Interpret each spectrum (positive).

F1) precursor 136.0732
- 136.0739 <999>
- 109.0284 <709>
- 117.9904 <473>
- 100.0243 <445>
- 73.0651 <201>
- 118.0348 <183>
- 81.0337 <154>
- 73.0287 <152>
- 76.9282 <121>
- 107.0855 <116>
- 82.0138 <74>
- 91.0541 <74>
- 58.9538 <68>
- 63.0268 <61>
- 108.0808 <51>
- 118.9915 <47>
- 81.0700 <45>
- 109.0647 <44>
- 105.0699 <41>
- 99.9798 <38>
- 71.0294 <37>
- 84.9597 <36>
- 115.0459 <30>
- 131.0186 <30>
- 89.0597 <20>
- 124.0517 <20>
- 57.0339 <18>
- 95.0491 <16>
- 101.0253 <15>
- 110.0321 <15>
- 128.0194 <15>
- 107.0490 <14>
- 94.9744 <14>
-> The ion is C6H11NNaO+. Another ion of the same compound would help confirm this. Observed at 59 s.

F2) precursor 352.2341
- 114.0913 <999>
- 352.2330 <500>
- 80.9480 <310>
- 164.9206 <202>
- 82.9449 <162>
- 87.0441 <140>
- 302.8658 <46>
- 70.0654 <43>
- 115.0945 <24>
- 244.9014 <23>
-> By mass alone: 114.0913 C6H12NO+, 87.0441 C4H7O2+. Observed at 60 s.

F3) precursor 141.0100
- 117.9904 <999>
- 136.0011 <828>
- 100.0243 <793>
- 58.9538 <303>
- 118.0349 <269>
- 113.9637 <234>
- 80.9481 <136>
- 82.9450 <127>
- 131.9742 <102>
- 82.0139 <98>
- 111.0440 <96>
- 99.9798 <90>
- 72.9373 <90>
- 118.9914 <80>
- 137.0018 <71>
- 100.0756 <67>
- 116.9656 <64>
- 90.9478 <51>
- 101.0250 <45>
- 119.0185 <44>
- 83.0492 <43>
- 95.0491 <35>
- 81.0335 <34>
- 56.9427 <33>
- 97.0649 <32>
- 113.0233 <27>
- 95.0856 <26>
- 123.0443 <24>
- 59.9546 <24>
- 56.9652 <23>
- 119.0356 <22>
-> Not annotated. Observed at 61 s.

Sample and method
Source given for the study: environmental samples
MS platform: Q Exactive
Preparation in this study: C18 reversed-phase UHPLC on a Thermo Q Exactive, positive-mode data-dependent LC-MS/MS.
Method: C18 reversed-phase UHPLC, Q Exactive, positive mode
Dataset: EMP 500 Metabolomics
Keywords: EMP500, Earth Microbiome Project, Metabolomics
